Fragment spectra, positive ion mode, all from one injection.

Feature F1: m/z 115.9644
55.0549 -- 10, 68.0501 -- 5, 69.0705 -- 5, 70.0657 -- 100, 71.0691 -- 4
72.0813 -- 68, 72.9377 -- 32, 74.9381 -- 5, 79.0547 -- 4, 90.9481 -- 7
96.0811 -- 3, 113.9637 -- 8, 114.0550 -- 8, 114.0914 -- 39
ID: No confident formula. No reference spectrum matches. tR 6.4 min.

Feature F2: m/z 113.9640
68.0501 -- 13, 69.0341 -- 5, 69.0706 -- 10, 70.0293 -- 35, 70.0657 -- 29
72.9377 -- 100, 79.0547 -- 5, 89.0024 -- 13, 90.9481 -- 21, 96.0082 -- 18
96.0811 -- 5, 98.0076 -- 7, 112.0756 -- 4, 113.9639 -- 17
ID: Likely iron adduct ion: FeC2H4NO+. This scan alone may not settle the call. tR 6.4 min.

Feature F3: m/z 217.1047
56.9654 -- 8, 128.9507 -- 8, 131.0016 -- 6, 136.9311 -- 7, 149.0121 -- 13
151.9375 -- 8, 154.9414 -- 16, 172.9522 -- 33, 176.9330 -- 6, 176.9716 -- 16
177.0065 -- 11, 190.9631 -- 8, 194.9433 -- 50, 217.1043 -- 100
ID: Reads as inorganic or metal-containing ion. This scan alone may not settle the call. tR 6.4 min.

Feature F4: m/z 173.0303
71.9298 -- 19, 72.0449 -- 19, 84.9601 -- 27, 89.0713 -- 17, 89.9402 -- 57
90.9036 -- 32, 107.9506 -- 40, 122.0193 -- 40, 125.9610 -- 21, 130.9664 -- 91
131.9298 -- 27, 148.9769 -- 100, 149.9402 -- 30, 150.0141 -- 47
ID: Reads as inorganic or metal-containing ion. tR 6.4 min.

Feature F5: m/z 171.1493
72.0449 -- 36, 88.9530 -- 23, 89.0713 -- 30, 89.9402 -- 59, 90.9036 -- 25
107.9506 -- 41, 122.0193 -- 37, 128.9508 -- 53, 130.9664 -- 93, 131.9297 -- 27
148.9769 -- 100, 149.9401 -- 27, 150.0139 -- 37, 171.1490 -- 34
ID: Ion formula probably C9H19N2O+. This scan alone may not settle the call. Some main peaks are unassigned, so the spectrum may be mixed. tR 6.4 min.

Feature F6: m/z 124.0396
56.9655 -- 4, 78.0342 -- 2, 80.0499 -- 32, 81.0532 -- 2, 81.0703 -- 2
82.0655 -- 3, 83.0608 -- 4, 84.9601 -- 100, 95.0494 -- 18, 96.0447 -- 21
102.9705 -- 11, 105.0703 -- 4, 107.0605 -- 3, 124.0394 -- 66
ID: The ion is C6H6NO2+. tR 6.4 min.

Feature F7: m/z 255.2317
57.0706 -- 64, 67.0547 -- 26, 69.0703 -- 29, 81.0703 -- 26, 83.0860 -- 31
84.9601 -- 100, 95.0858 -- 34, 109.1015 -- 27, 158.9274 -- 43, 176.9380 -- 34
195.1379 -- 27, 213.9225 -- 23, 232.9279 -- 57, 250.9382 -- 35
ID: The ion is C16H31O2+. Some main peaks are unassigned, so the spectrum may be mixed. tR 6.4 min.

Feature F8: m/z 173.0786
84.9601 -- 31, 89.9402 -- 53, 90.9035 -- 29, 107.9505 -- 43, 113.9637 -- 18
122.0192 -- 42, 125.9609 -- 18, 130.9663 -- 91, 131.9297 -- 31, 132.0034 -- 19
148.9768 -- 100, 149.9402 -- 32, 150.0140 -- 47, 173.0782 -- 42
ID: Ion formula probably C6H14NaO4+. The call may need more than this one scan. Some main peaks are unassigned, so the spectrum may be mixed. tR 6.4 min.

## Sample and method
Instrument: Q Exactive Plus
Method: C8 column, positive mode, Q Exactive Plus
Run type: pooled QC
Dataset: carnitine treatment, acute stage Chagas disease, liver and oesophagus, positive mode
